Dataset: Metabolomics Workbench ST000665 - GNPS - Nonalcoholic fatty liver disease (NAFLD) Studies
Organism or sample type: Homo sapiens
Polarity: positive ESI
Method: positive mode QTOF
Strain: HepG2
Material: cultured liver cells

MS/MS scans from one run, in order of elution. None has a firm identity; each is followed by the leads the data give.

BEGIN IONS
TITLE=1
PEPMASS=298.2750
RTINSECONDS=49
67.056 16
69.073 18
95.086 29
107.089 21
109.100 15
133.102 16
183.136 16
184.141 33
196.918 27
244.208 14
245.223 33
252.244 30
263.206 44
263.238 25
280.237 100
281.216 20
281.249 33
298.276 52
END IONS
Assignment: Best ion formula, uncertain: C18H36NO2+.

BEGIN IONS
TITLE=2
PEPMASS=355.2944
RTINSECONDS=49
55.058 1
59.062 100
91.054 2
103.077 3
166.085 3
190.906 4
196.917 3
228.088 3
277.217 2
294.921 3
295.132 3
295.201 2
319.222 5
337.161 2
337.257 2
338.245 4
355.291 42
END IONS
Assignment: Best ion formula, uncertain: C20H39N2O3+. This ion alone may not settle the call.

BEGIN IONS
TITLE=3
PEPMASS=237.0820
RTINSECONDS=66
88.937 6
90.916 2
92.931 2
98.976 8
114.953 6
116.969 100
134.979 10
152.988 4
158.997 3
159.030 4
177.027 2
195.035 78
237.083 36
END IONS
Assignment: Probably not a sample metabolite as such: calcium adduct ion, CaC8H21O3S+.
